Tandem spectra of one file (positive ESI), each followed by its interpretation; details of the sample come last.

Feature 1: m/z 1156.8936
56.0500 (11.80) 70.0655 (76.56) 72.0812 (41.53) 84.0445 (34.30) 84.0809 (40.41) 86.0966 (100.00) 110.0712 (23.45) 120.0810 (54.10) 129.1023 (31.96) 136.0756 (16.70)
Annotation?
Fragments with one fitting formula: 136.0756 C8H10NO+, 129.1023 C6H13N2O+, 120.0810 C8H10N+, 110.0712 C5H8N3+, 86.0966 C5H12N+, 84.0809 C5H10N+, 84.0445 C4H6NO+, 72.0812 C4H10N+, 70.0655 C4H8N+, 56.0500 C3H6N+. Often a marker: 136.0756 (tyrosine immonium), 120.0810 (phenylalanine immonium), 110.0712 (histidine immonium); isomers are possible. Observed at 4.9 min.

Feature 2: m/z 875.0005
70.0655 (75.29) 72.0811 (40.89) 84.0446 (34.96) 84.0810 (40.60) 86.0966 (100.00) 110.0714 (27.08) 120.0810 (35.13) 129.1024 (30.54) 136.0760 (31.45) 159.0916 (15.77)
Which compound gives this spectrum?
Fragments with one fitting formula: 159.0916 C10H11N2+, 136.0760 C8H10NO+, 129.1024 C6H13N2O+, 120.0810 C8H10N+, 110.0714 C5H8N3+, 86.0966 C5H12N+, 84.0810 C5H10N+, 84.0446 C4H6NO+, 72.0811 C4H10N+, 70.0655 C4H8N+. Often a marker: 159.0916 (tryptophan immonium), 136.0760 (tyrosine immonium), 120.0810 (phenylalanine immonium); isomers are possible. Observed at 5.0 min.

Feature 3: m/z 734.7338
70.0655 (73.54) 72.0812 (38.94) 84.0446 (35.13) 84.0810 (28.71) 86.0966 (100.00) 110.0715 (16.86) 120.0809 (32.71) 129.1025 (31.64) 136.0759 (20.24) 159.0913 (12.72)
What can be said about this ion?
Fragments with one fitting formula: 159.0913 C10H11N2+, 136.0759 C8H10NO+, 129.1025 C6H13N2O+, 120.0809 C8H10N+, 110.0715 C5H8N3+, 86.0966 C5H12N+, 84.0810 C5H10N+, 84.0446 C4H6NO+, 72.0812 C4H10N+, 70.0655 C4H8N+. Often a marker: 136.0759 (tyrosine immonium), 120.0809 (phenylalanine immonium), 110.0715 (histidine immonium); isomers are possible. Observed at 5.0 min.
